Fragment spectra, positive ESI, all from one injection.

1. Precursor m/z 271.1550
strong (>30%): 123.092 [C7H11N2+ loss of C8H8N2O] 156.175
medium (5-30%): 106.065 [C7H8N+ loss of C8H11N3O] 124.095 149.071 [C8H9N2O+ loss of C7H10N2] 157.178
weak (<5%): 100.113 108.070 114.129
-> Tentative composition C15H19N4O+. Confidence 0.70. Eluted at 0.5 min.
Chance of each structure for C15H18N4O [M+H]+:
1,3-bis(5-amino-2-methylphenyl)urea, Cc1ccc(N)cc1NC(=O)Nc1cc(N)ccc1C, p=45%
1,3-bis(3-amino-4-methylphenyl)urea, Cc1ccc(NC(=O)Nc2ccc(C)c(N)c2)cc1N, p=5%
1,3-bis(3-amino-2-methylphenyl)urea, Cc1c(N)cccc1NC(=O)Nc1cccc(N)c1C, p=3%
other, p=47%

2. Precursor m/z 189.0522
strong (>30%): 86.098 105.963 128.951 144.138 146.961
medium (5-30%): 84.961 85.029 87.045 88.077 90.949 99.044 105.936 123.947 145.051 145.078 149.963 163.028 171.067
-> Fragments with one fitting formula: 87.045 C4H7O2+, 85.029 C4H5O2+. No confident formula. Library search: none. Eluted at 0.5 min.

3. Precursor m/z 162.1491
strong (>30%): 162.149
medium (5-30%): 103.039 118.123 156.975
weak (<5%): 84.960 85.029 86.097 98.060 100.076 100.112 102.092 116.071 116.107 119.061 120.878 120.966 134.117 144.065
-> Ion formula C8H20NO2+; adduct and structure open. Eluted at 0.3 min.

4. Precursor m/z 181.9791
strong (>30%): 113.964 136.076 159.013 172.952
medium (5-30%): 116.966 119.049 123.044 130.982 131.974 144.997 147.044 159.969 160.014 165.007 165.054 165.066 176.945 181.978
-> No confident formula. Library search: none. Eluted at 0.4 min.

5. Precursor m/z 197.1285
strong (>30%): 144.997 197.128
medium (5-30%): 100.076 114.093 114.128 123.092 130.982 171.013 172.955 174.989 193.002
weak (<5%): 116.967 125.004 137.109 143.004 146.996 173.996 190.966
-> Tentative composition C10H17N2O2+. This scan alone may not settle the call. Eluted at 0.5 min.

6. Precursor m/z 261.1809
strong (>30%): 114.092 [C6H12NO+ loss of C6H13NO3] 132.102 [C6H14NO2+ loss of C6H11NO2] 261.181 [C12H25N2O4+ precursor]
medium (5-30%): 98.985 100.076 [C5H10NO+ loss of C7H15NO3] 155.070 158.117 [C8H16NO2+ loss of C4H9NO2] 181.979 199.990
weak (<5%): 85.029 111.044 112.076 115.095 159.121 173.081
-> Tentative composition C12H25N2O4+. Confidence 0.85. Eluted at 0.4 min.

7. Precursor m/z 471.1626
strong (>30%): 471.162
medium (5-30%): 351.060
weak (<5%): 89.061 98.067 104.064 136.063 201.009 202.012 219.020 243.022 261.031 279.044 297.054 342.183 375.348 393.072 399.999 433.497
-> Ion formula C20H32KO10+; adduct and structure open. Another ion of the same compound would help confirm this. Eluted at 0.4 min.

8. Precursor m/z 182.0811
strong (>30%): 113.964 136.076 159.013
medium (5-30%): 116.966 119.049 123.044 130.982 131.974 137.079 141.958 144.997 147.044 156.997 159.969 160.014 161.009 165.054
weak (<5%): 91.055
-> Ion formula C9H12NO3+; adduct and structure open. This scan alone may not settle the call. Much of the strong signal is not assigned to this ion. Eluted at 0.4 min.

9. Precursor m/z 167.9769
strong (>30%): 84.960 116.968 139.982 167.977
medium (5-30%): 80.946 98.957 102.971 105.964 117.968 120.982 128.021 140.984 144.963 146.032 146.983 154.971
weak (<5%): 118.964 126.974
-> Reads as inorganic or metal-containing ion. Confidence 0.80. Eluted at 0.3 min.

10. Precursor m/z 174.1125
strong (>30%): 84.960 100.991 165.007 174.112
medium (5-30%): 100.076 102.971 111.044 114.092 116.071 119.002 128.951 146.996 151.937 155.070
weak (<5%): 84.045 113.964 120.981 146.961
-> Likely formula C8H15NO3 ([M+H]+, ion C8H16NO3+). Much of the strong signal is not assigned to this ion. Eluted at 0.4 min.

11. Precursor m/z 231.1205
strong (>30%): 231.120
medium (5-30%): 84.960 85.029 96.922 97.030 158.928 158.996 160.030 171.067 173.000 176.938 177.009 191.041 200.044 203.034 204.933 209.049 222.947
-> Tentative composition C9H20NaO5+. This scan alone may not settle the call. Eluted at 0.3 min.

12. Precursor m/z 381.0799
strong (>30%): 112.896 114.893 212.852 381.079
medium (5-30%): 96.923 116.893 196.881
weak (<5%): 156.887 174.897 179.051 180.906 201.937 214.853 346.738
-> Reads as inorganic or metal-containing ion. Confidence 0.80. Eluted at 0.3 min.

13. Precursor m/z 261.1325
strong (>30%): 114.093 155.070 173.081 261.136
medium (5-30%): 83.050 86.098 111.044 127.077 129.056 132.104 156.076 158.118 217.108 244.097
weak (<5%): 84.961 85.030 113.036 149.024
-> Reads as magnesium adduct ion (MgC12H19N3O2+). Confidence 0.65. Eluted at 0.5 min.

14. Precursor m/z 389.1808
strong (>30%): 149.023 [C8H5O3+] 155.070 389.180 [C18H29O9+ precursor]
medium (5-30%): 83.050 [C5H7O+] 111.044 [C6H7O2+] 129.055 [C6H9O3+] 156.076 167.034 [C8H7O4+] 173.081 [C8H13O4+] 217.107 [C10H17O5+ loss of C8H12O4] 345.154 [C16H25O8+ loss of C2H4O]
weak (<5%): 112.897 114.895 127.077 [C7H11O2+] 261.137 308.881 335.914 353.931
-> Tentatively 1,4,7,14,17-pentaoxacyclotricosane-8,13,18,23-tetrone, O=C1CCCCC(=O)OCCOC(=O)CCCCC(=O)OCCOCCO1 (C18H28O9, [M+H]+). Confidence 0.65. Eluted at 0.4 min.
Chance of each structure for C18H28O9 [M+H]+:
1,4,7,14,17-pentaoxacyclotricosane-8,13,18,23-tetrone, O=C1CCCCC(=O)OCCOC(=O)CCCCC(=O)OCCOCCO1, p=65%
other, p=35%

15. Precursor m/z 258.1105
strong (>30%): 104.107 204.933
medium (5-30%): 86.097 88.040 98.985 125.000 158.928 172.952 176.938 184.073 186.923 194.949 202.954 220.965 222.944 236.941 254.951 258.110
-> Ion formula C8H21NO6P+; adduct and structure open. Much of the strong signal is not assigned to this ion. Eluted at 0.4 min.

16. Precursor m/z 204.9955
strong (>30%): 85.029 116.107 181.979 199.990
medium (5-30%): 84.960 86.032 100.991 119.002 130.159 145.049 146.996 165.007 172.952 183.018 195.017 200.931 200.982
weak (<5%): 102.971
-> No confident formula. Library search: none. Eluted at 0.4 min.

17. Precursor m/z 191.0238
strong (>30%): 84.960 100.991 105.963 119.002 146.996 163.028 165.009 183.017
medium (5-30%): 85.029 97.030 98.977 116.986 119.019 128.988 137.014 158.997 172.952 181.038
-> Reads as calcium adduct ion (CaC5H11O5+). Confidence 0.82. Eluted at 0.4 min.

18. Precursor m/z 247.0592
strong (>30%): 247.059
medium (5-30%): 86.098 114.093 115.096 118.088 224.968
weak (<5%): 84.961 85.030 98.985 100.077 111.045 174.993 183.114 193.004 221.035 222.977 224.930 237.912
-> Tentative composition C9H12KN4O2+. Another ion of the same compound would help confirm this. Eluted at 0.5 min.

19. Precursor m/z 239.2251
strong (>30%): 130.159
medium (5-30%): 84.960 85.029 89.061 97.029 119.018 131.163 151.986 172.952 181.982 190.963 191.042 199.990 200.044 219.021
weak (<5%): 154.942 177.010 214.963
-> Fragments with one fitting formula: 130.159 C8H20N+. No confident formula. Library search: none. Eluted at 0.4 min.

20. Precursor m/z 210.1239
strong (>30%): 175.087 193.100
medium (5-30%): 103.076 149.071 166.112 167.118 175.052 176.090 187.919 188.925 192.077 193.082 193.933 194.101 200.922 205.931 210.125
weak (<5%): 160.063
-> Ion formula C10H16N3O2+; adduct and structure open. This scan alone may not settle the call. Eluted at 0.5 min.

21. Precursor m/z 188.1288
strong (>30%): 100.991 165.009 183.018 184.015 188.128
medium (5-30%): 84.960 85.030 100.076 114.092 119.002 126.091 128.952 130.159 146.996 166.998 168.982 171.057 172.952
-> Ion formula C9H18NO3+; adduct and structure open. This scan alone may not settle the call. Much of the strong signal is not assigned to this ion. Eluted at 0.4 min.

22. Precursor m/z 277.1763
strong (>30%): 100.076 [C5H10NO+ loss of C7H15NO4] 130.086 [C6H12NO2+ loss of C6H13NO3] 174.112 [C8H16NO3+ loss of C4H9NO2] 277.175 [C12H25N2O5+ precursor]
medium (5-30%): 84.960 112.076 [C6H10NO+ loss of C6H15NO4] 175.116 180.904 204.933
weak (<5%): 84.081 [C5H10N+ loss of C7H15NO5] 112.896 114.092 [C6H12NO+ loss of C6H13NO4] 114.893 172.952 197.984 222.943 252.918 254.951
-> Likely formula C12H24N2O5 ([M+H]+, ion C12H25N2O5+). Confidence 0.89. Eluted at 0.3 min.
Chance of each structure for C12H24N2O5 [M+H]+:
[O-][N+]1(CCOCC[N+]2([O-])CCOCC2)CCOCC1 (in silico), p=15%
4-[2-(2-morpholin-4-yloxyethoxy)ethoxy]morpholine, C(CON1CCOCC1)OCCON1CCOCC1, p=4%
other, p=81%

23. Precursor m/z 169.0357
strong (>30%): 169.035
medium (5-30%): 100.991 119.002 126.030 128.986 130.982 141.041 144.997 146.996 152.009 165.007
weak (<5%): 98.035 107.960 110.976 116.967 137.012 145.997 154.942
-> [M+H]+ of C5H4N4O3; a weak lead is Uric acid, O=c1[nH]c(=O)c2[nH]c(O)nc2[nH]1 or something close to it. Eluted at 0.4 min.

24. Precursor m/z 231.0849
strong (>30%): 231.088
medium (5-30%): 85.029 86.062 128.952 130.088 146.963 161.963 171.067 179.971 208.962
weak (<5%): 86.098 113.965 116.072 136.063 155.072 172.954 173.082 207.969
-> Tentative composition C9H12N4NaO2+. Another ion of the same compound would help confirm this. Eluted at 0.4 min.

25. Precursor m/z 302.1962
strong (>30%): 102.092 [C5H12NO+] 202.107 [C9H16NO4+ loss of C6H12O] 302.196 [C15H28NO5+ precursor]
medium (5-30%): 123.117 [C9H15+ loss of C6H13NO5] 145.051 [C6H9O4+ loss of C9H19NO] 162.076 [C6H12NO4+ loss of C9H16O] 172.955 181.979 186.982 195.988 199.990 202.953 220.965 225.999 238.978 248.959 266.971 279.957
-> Likely formula C15H27NO5 ([M+H]+, ion C15H28NO5+). Confidence 0.71. Eluted at 0.4 min.

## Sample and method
Species: Homo sapiens
Mass spectrometer: Q Exactive
Study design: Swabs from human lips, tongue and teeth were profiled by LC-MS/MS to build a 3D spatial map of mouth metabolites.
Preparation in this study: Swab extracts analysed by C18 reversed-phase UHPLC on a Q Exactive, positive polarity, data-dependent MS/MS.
Material: mouth swab
Method: C18 RP-UHPLC, Q Exactive, positive mode
Data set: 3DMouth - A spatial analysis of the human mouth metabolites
